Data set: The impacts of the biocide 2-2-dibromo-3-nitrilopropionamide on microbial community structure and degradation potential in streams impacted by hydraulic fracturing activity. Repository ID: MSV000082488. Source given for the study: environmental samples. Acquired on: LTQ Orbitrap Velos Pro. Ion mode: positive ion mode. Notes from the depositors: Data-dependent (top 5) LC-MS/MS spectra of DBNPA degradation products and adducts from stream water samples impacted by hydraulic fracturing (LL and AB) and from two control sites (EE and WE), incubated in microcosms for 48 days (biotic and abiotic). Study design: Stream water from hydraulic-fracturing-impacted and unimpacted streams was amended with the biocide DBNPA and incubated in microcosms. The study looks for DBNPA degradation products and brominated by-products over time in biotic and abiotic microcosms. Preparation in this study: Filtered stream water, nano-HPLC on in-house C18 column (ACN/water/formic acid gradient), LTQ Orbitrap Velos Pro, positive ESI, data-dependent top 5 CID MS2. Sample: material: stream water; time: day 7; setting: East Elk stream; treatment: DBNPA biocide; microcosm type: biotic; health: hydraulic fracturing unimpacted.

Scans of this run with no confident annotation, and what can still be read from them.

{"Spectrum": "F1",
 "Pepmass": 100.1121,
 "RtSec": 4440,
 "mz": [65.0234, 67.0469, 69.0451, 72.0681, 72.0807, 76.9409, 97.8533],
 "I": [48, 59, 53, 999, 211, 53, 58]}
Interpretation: C6H14N+; most likely C6H13N as [M+H]+. No structure assigned. Much of the strong signal is not assigned to this ion.

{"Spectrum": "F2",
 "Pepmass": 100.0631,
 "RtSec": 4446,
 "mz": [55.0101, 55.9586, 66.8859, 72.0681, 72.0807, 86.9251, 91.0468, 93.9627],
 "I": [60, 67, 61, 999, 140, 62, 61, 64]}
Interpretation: Losses from the precursor: CO to 72.0681. Formula: undetermined. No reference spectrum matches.

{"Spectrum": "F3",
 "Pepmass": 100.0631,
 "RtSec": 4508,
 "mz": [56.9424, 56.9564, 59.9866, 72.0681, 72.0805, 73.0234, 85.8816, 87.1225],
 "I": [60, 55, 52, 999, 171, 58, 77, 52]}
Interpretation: Losses from the precursor: CO to 72.0681. Formula: undetermined. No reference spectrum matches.

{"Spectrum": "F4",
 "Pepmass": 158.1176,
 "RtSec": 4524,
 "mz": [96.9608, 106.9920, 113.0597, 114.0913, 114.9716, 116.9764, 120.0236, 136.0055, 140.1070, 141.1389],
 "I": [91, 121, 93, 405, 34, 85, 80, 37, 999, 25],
 "ann": ["", "", "C6H9O2+ loss of C2H7N", "C6H12NO+ loss of C2H4O", "", "", "", "", "C8H14NO+ loss of H2O", ""]}
Interpretation: Tentative composition C8H16NO2+. The call may need more than this one scan.

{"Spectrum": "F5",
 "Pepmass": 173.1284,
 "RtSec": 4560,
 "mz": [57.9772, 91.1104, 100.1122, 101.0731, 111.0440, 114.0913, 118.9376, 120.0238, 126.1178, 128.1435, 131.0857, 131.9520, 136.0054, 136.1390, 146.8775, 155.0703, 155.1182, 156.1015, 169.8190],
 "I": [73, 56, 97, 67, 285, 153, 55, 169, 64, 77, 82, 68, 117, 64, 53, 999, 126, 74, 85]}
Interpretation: Tentative composition C8H17N2O2+. Much of the strong signal is not assigned to this ion.

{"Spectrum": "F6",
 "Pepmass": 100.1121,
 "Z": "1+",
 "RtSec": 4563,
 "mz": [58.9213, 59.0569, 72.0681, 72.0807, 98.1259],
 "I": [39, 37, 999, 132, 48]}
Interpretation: C6H14N+; most likely C6H13N as [M+H]+. No structure assigned. Much of the strong signal is not assigned to this ion.

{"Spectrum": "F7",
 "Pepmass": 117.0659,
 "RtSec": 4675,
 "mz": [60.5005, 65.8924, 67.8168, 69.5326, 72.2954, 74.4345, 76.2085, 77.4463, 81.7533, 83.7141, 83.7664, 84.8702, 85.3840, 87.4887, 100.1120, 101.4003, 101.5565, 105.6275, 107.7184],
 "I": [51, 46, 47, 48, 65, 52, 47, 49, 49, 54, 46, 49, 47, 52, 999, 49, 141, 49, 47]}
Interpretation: C4H9N2O2+; most likely C4H8N2O2 as [M+H]+. No structure assigned. Much of the strong signal is not assigned to this ion.

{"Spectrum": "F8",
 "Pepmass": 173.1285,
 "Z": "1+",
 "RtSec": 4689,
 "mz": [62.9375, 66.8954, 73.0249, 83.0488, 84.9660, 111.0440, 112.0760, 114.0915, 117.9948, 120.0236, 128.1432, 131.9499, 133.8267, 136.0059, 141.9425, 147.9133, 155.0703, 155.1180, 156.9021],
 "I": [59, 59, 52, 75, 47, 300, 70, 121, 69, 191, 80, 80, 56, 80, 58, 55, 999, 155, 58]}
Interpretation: Tentative composition C8H17N2O2+. Much of the strong signal is not assigned to this ion.
